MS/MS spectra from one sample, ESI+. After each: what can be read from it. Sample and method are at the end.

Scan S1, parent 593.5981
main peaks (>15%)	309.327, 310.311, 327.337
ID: [M+H]+ of C38H76N2O2; probably CCCCCCCCCCCCCCCCCC(=O)NCCNC(=O)CCCCCCCCCCCCCCCCC or a near isomer. (p = 0.75). It comes off at 24.0 min.
Annotated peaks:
  327.337 C20H43N2O+
  310.311 C20H40NO+
  309.327 C20H41N2+
Possible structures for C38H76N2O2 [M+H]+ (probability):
  CCCCCCCCCCCCCCCCCC(=O)NCCNC(=O)CCCCCCCCCCCCCCCCC 0.75
  not listed 0.25

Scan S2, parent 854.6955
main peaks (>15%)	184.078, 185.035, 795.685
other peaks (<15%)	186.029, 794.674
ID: Tentative composition C50H97NO7P+. This scan alone may not settle the call. It comes off at 24.0 min.

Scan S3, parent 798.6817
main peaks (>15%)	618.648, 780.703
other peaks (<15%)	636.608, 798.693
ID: Composition C47H92NO8+; not identified further. This scan alone may not settle the call. Some main peaks are unassigned, so the spectrum may be mixed. It comes off at 24.1 min.

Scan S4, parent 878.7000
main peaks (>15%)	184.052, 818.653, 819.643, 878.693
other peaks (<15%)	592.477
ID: Likely formula C52H96NO7P ([M+H]+, ion C52H97NO7P+). This scan alone may not settle the call. (p = 0.75). It comes off at 24.1 min.
Annotated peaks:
  878.693 precursor
  818.653 C50H91O6P+•

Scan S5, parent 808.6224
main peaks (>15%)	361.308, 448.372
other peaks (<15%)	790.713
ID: Composition C47H87NO7P+; not identified further. This scan alone may not settle the call. (p = 0.97). It comes off at 24.1 min.

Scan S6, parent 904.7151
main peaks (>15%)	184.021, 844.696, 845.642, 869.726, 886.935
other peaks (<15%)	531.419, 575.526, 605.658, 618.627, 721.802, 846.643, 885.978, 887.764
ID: Tentative composition C54H99NO7P+. This scan alone may not settle the call. It comes off at 24.2 min.

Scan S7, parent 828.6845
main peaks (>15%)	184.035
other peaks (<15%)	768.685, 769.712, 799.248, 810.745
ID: Composition C48H95NO7P+; not identified further. This scan alone may not settle the call. It comes off at 24.2 min.

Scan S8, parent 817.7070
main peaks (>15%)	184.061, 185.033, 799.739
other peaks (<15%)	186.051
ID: Tentative composition C47H96N2O6P+. The selected precursor is its M+2 isotope peak. It comes off at 24.2 min.

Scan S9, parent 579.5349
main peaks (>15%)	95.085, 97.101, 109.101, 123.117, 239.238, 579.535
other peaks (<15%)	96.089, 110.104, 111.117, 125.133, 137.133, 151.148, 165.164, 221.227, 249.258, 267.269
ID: Tentative composition C37H71O4+. It comes off at 24.2 min.
Annotated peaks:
  579.535 precursor
  267.269 C18H35O+
  249.258 C18H33+
  239.238 C16H31O+
  221.227 C16H29+
  165.164 C12H21+
  151.148 C11H19+
  137.133 C10H17+
  125.133 C9H17+
  123.117 C9H15+
  111.117 C8H15+
  109.101 C8H13+
  97.101 C7H13+
  95.085 C7H11+

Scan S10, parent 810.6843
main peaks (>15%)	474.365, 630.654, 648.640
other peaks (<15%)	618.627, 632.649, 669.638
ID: Likely formula C48H91NO8 ([M+H]+, ion C48H92NO8+). This scan alone may not settle the call. (p = 0.93). It comes off at 24.3 min.
Annotated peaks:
  669.638 C42H85O5+
  630.654 C43H84NO+

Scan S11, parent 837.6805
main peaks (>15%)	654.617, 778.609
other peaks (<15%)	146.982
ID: Likely the lipid SM 42:1;O2 (C47H95N2O6P, [M+Na]+). (p = 0.83). It comes off at 24.3 min.
Annotated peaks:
  778.609 C44H86NNaO6P+ loss of C3H9N
  146.982 C2H5NaO4P+

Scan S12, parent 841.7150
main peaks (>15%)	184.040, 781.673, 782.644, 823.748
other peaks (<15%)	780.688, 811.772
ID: Likely the lipid SM 44:2;O2 (C49H97N2O6P, [M+H]+). This scan alone may not settle the call. (p = 0.76). It comes off at 24.4 min.
Annotated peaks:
  782.644 C46H89NO6P+ loss of C3H9N
  184.040 C11H6NO2+

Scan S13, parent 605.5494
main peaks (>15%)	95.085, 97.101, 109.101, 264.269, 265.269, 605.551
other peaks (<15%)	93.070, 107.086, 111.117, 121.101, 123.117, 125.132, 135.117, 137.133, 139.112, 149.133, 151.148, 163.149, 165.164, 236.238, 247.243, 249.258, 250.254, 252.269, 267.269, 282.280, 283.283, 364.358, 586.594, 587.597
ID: Tentative composition C39H73O4+. This scan alone may not settle the call. (p = 0.71). It comes off at 24.4 min.
Annotated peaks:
  605.551 precursor
  267.269 C18H35O+
  249.258 C18H33+
  247.243 C18H31+
  165.164 C12H21+
  163.149 C12H19+
  151.148 C11H19+
  149.133 C11H17+
  139.112 C9H15O+
  137.133 C10H17+
  135.117 C10H15+
  125.132 C9H17+
  123.117 C9H15+
  121.101 C9H13+
  111.117 C8H15+
  109.101 C8H13+
  107.086 C8H11+
  97.101 C7H13+
  95.085 C7H11+
  93.070 C7H9+

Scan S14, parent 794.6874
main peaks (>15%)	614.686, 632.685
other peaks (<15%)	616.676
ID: Composition C48H92NO7+; not identified further. This scan alone may not settle the call. It comes off at 24.5 min.

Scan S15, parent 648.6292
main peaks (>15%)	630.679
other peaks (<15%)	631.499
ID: Composition C42H82NO3+; not identified further. This scan alone may not settle the call. Some main peaks are unassigned, so the spectrum may be mixed. It comes off at 24.5 min.

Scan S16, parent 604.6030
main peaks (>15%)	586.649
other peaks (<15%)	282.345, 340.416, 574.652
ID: Likely inorganic or metal-containing ion. (p = 0.80). It comes off at 24.6 min.

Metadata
Mass spectrometer: LTQ Velos ETD
Run type: pooled QC
Method: LC-MS/MS lipidomics positive mode
Data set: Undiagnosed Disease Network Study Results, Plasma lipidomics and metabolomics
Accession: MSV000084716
